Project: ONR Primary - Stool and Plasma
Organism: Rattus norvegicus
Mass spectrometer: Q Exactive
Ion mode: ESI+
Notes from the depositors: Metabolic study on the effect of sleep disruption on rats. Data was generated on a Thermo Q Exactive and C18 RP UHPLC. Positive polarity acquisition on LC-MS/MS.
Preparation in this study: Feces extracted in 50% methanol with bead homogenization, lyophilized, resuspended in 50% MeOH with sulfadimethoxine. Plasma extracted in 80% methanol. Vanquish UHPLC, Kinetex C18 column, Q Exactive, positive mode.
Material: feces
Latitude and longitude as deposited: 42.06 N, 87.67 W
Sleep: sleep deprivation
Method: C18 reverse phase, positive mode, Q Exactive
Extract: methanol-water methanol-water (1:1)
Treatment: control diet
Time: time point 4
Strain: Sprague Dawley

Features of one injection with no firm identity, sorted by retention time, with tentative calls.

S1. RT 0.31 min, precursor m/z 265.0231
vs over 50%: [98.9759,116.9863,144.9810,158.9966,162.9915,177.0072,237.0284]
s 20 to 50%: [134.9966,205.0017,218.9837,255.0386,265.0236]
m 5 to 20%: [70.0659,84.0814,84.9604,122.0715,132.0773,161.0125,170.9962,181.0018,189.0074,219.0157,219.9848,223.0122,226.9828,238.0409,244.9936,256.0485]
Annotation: Reads as calcium adduct ion (CaC7H13O8+). Estimated probability 0.92.

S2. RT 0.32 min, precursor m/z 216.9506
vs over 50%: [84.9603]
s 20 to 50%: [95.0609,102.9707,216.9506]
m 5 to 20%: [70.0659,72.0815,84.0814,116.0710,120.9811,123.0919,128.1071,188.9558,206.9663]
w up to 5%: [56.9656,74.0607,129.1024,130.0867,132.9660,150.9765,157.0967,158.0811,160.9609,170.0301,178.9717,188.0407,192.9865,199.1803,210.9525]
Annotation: Reads as inorganic or metal-containing ion. This scan alone may not settle the call. Estimated probability 0.78.

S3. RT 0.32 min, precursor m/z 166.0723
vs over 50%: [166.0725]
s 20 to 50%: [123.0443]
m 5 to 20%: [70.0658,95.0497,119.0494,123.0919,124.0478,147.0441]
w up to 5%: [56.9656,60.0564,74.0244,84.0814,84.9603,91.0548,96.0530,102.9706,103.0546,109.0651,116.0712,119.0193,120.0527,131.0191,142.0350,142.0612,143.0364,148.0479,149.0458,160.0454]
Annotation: Ion formula probably C6H8N5O+.

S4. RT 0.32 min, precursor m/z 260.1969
vs over 50%: [84.0814 [C5H10N+],86.0971 [C5H12N+],129.1025 [C6H13N2O+],130.0865 [C6H12NO2+],147.1129 [C6H15N2O2+]]
s 20 to 50%: [260.1969 [C12H26N3O3+ precursor]]
m 5 to 20%: [70.0659 [C4H8N+],72.0815 [C4H10N+],101.1080 [C5H13N2+],130.0503 [C5H8NO3+],147.0766 [C5H11N2O3+],188.9556,206.9665,218.9835,242.1867 [C12H24N3O2+],243.1696]
w up to 5%: [56.0503,69.0706,84.9603,86.0606,112.1124,128.0708,146.0923,148.1162,171.1492,219.0346,236.9594,244.1293]
Annotation: C12H26N3O3+; most likely C12H25N3O3 as [M+H]+. No structure assigned. Class: Carboxylic acids and derivatives. Estimated probability 0.97.
Chance of each structure for C12H25N3O3 [M+H]+: isoleucyl-lysine, CCC(C)C(N)C(=O)NC(CCCCN)C(=O)O, p=0.20 | leucyllysine, CC(C)CC(N)C(=O)NC(CCCCN)C(=O)O, p=0.12 | other, p=0.68

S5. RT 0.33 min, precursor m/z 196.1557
vs over 50%: [137.1074 [C8H13N2+]]
s 20 to 50%: [179.1293 [C9H15N4+],196.1560 [C9H18N5+ precursor]]
m 5 to 20%: [84.9603,187.0028]
w up to 5%: [84.0451,84.0814 [C5H10N+],86.0969,96.0450,102.9708,109.0763,120.9812,138.1110,154.1336 [C8H16N3+],191.0331]
Annotation: C9H18N5+; most likely C9H17N5 as [M+H]+. No structure assigned. Estimated probability 0.87.

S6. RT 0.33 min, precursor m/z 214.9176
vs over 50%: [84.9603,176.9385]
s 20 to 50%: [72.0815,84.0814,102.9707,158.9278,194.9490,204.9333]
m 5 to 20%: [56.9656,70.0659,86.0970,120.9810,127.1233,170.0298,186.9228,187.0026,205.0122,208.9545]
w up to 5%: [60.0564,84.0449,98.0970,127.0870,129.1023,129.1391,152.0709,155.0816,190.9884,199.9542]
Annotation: Reads as inorganic or metal-containing ion. Estimated probability 0.80.

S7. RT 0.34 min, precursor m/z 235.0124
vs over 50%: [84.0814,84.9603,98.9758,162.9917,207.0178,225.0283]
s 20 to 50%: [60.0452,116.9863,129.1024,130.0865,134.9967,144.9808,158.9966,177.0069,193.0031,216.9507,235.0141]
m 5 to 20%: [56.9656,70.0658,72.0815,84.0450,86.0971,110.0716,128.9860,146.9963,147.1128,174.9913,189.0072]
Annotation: Reads as calcium adduct ion (CaC6H11O7+). Estimated probability 0.51.

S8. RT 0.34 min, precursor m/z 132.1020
vs over 50%: [86.0970 [C5H12N+]]
s 20 to 50%: [90.0555 [C3H8NO2+]]
m 5 to 20%: [61.0114,69.0706 [C5H9+],87.0268]
w up to 5%: [87.1002,132.1020 [C6H14NO2+ precursor]]
Annotation: [M+H]+ of C6H13NO2; a weak lead is Leucine, CC(C)CC(N)C(=O)O or something close to it. Estimated probability 0.55.
Chance of each structure for C6H13NO2 [M+H]+: Leucine, CC(C)CC(N)C(=O)O, p=0.55 | Isoleucine, CCC(C)C(N)C(=O)O, p=0.06 | other, p=0.39

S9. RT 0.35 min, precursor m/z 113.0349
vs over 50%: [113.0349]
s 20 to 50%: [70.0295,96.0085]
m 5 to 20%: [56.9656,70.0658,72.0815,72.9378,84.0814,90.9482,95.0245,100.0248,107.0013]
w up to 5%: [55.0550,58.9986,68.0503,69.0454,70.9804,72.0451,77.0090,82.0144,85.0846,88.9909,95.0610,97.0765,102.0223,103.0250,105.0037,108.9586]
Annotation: Likely Uracil, O=c1cc[nH]c(=O)[nH]1 (C4H4N2O2, [M+H]+).

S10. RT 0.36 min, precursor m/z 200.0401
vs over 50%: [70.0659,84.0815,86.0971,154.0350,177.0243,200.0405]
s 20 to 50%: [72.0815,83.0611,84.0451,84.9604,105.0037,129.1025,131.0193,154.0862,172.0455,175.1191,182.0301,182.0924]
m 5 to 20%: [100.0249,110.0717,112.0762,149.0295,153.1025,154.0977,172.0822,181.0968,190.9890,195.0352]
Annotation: Losses from the precursor: H2O to 182.0301, CO to 172.0455, CH2O2 to 154.0350. Low-mass fragments fit 112.0762 C6H10NO+, 84.0451 C4H6NO+. Possible markers: 84.0451 (glutamate or glutamine fragment). No confident formula. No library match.

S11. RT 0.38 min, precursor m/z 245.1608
vs over 50%: [70.0658 [C4H8N+],84.0813 [C5H10N+],158.0812 [C7H12NO3+],245.1617 [C10H21N4O3+ precursor]]
s 20 to 50%: [72.0815 [C4H10N+],86.0970 [C5H12N+],100.0761 [C5H10NO+],112.1124 [C7H14N+],115.0869 [C5H11N2O+],116.0710 [C5H10NO2+],129.1024 [C6H13N2O+],129.1388 [C7H17N2+],130.0865 [C6H12NO2+],147.1130 [C6H15N2O2+],157.0973 [C7H13N2O2+],175.1066]
m 5 to 20%: [71.0609 [C3H7N2+],112.0761 [C6H10NO+],114.0919 [C6H12NO+],171.1492 [C9H19N2O+],172.1091 [C7H14N3O2+],175.1223,181.1335,199.1438,200.1278,203.1501 [C8H19N4O2+],214.1186 [C9H16N3O3+],229.1530]
Annotation: C10H21N4O3+; most likely C10H20N4O3 as [M+H]+. No structure assigned. Class: Carboxylic acids and derivatives. Estimated probability 0.83.

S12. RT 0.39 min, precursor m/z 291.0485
vs over 50%: [174.0387 [C4H6N4O4+•],175.0020]
s 20 to 50%: [72.0815 [C4H10N+],84.0814 [C5H10N+],159.0276]
m 5 to 20%: [70.0659 [C4H8N+],74.0608 [C3H8NO+],84.0451 [C4H6NO+],86.0969,116.0709 [C5H10NO2+],126.0919 [C7H12NO+],128.0705 [C6H10NO2+],129.1027,130.0865,143.1179,160.1446,173.1287,175.0418,175.1192,219.0348,291.0486 [C10H12KN4O4+ precursor]]
w up to 5%: [60.0566,102.0916,110.0716 [C5H8N3+],120.0810 [C8H10N+],157.1337,169.0975,231.1132]
Annotation: Ion formula probably C10H12KN4O4+. Another ion of the same compound would help confirm this. Estimated probability 0.59.

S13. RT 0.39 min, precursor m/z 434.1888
vs over 50%: [434.1888 [C17H32N5O4S2+ precursor]]
s 20 to 50%: [169.0971 [C8H13N2O2+],201.0693]
m 5 to 20%: [70.0658 [C4H8N+],72.0815 [C4H10N+],127.0867 [C6H11N2O+],272.1417,306.1297,323.1567 [C12H27N4O2S2+],392.1776,416.1788 [C17H30N5O3S2+]]
w up to 5%: [84.0814 [C5H10N+],110.0965 [C7H12N+],112.0396 [C5H6NO2+],112.1126 [C7H14N+],129.1386 [C7H17N2+],151.0866 [C8H11N2O+],159.0588 [C6H11N2OS+],183.1130 [C9H15N2O2+],215.0848 [C9H15N2O2S+],235.0571,240.1708 [C12H22N3O2+],252.0838,257.1968 [C12H25N4O2+],266.0994 [C9H20N3O2S2+],304.1148 [C12H22N3O2S2+],374.1668,417.1672]
Annotation: C17H32N5O4S2+; most likely C17H31N5O4S2 as [M+H]+. No structure assigned. Class: Carboxylic acids and derivatives. Estimated probability 0.87.

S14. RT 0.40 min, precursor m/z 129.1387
vs over 50%: [84.0813 [C5H10N+],112.1124 [C7H14N+],129.1387 [C7H17N2+ precursor]]
s 20 to 50%: [84.0450]
m 5 to 20%: [58.0659 [C3H8N+],72.0814 [C4H10N+]]
w up to 5%: [56.9656,70.0658,101.0255,102.0223,106.0043,107.0012,113.1157]
Annotation: C7H17N2+; most likely C7H16N2 as [M+H]+. No structure assigned. Estimated probability 0.80.
Chance of each structure for C7H16N2 [M+H]+: 3-pyrrolidin-1-ylpropan-1-amine, NCCCN1CCCC1, p=0.13 | 1,5-diazonane, C1CCNCCCNC1, p=0.05 | other, p=0.82

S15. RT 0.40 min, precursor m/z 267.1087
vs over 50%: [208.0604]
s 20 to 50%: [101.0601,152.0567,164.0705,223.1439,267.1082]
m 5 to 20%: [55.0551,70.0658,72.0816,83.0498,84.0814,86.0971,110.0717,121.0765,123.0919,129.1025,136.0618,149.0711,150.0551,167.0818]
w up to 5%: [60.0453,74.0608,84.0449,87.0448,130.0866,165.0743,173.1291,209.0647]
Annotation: Candidate ion formulas, none certain: C11H15N4O4+ (70% of fragment height). The first would be C11H14N4O4 as [M+H]+. Assuming C11H15N4O4+: assigned ions: 208.0604 C10H10NO4+, 167.0818 C8H11N2O2+, 164.0705 C9H10NO2+, 150.0551 C8H8NO2+, 149.0711 C8H9N2O+, 130.0866 C6H12NO2+, 123.0919 C7H11N2+, 121.0765 C7H9N2+, 110.0717 C5H8N3+, 101.0601 C5H9O2+, 86.0971 C5H12N+, 84.0814 C5H10N+, 83.0498 C5H7O+, 72.0816 C4H10N+, 70.0658 C4H8N+, 60.0453 C2H6NO+, 55.0551 C4H7+. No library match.
